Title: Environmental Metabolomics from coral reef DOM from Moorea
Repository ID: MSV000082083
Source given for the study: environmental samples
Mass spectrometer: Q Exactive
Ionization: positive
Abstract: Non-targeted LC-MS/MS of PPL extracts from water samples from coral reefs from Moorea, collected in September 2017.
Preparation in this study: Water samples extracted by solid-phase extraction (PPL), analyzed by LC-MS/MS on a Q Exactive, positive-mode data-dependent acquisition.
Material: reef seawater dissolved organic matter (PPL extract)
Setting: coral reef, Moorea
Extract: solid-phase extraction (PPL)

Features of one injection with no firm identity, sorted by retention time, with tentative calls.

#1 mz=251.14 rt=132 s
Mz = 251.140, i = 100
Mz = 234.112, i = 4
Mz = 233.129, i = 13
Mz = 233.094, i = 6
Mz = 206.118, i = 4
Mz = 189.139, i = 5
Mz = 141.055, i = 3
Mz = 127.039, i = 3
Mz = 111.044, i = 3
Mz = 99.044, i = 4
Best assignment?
Fragments with one fitting formula: 141.055 C7H9O3+, 127.039 C6H7O3+, 111.044 C6H7O2+, 99.044 C5H7O2+. Formula: undetermined. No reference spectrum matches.

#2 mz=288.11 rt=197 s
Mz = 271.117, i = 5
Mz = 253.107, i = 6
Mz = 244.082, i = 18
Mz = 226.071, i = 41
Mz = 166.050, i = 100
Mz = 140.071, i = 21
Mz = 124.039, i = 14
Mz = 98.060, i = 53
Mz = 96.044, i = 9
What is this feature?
Fragments with one fitting formula: 140.071 C7H10NO2+, 124.039 C6H6NO2+, 98.060 C5H8NO+, 96.044 C5H6NO+. Formula: undetermined. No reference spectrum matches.

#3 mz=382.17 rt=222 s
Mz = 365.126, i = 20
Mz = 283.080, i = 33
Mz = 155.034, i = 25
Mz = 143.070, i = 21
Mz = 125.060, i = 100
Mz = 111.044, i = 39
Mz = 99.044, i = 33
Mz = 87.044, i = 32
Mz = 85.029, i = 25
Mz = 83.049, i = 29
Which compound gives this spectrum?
Fragments with one fitting formula: 143.070 C7H11O3+, 125.060 C7H9O2+, 111.044 C6H7O2+, 99.044 C5H7O2+, 87.044 C4H7O2+, 85.029 C4H5O2+, 83.049 C5H7O+. Formula: undetermined. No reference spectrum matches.

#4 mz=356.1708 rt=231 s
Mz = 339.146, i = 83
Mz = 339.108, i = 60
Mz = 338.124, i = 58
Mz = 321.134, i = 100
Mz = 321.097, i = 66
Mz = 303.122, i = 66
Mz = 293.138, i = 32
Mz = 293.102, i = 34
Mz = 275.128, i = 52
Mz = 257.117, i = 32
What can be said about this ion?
Formula: undetermined. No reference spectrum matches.

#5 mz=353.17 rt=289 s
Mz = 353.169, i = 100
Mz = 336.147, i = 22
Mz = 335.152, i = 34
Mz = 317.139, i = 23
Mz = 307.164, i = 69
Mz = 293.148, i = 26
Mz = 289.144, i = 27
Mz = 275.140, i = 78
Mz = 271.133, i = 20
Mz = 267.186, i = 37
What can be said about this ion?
Formula: undetermined. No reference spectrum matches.

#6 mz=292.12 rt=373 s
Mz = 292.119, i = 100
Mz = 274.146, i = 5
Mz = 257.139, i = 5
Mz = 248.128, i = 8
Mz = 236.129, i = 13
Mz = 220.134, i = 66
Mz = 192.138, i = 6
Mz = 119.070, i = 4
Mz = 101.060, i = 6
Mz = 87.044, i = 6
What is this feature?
Fragments with one fitting formula: 119.070 C5H11O3+, 101.060 C5H9O2+, 87.044 C4H7O2+. Formula: undetermined. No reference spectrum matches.

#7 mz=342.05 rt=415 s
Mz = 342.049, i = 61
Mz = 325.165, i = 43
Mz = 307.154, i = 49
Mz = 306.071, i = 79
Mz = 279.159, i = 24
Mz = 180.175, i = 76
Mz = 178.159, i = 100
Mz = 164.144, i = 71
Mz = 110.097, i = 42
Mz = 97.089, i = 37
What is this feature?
Fragments with one fitting formula: 110.097 C7H12N+. Formula: undetermined. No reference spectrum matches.

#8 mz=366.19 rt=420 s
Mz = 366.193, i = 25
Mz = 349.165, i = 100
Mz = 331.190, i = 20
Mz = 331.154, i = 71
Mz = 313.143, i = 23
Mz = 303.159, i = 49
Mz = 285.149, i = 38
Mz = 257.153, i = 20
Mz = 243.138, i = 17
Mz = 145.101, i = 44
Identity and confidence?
Fragments with one fitting formula: 145.101 C11H13+. Formula: undetermined. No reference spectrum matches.

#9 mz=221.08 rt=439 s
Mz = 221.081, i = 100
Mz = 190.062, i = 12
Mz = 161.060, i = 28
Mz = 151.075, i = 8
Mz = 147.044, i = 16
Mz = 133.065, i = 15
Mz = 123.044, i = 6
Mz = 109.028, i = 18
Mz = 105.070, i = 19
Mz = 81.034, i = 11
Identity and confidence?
Fragments with one fitting formula: 123.044 C7H7O2+, 109.028 C6H5O2+, 105.070 C8H9+, 81.034 C5H5O+. Formula: undetermined. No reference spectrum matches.

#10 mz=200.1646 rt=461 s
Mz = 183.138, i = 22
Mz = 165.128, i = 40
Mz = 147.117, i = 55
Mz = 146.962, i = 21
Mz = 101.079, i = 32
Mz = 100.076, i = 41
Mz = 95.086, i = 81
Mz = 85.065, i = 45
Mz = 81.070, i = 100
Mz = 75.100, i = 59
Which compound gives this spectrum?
Fragments with one fitting formula: 100.076 C5H10NO+, 95.086 C7H11+, 85.065 C5H9O+, 81.070 C6H9+. Formula: undetermined. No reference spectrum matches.

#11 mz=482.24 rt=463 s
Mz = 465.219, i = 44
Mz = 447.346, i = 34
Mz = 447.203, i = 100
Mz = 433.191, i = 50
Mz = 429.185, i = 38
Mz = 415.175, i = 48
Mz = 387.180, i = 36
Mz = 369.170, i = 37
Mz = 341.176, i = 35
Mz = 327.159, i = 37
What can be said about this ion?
Formula: undetermined. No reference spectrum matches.

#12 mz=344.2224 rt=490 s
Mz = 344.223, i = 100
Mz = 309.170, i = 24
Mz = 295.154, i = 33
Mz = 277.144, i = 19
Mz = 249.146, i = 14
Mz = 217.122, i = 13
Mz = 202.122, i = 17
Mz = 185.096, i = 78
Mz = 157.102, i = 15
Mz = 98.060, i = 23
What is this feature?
Fragments with one fitting formula: 157.102 C12H13+, 98.060 C5H8NO+. Formula: undetermined. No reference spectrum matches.

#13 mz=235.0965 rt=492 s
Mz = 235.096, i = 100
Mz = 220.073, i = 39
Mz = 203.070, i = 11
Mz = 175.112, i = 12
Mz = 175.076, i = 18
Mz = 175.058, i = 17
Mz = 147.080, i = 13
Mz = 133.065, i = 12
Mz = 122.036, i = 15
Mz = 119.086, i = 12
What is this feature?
Fragments with one fitting formula: 119.086 C9H11+. Formula: undetermined. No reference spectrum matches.

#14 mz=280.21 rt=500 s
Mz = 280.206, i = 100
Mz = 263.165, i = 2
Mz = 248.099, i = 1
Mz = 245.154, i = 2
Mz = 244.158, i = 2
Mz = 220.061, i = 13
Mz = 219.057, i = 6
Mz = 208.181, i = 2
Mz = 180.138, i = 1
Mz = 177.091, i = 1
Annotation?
Formula: undetermined. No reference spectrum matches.

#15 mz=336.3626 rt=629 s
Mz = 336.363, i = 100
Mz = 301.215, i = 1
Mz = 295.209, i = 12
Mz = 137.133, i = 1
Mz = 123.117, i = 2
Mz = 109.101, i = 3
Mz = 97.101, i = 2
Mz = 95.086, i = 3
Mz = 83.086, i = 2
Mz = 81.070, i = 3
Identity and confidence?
Fragments with one fitting formula: 137.133 C10H17+, 123.117 C9H15+, 109.101 C8H13+, 97.101 C7H13+, 95.086 C7H11+, 83.086 C6H11+, 81.070 C6H9+. Formula: undetermined. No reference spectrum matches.
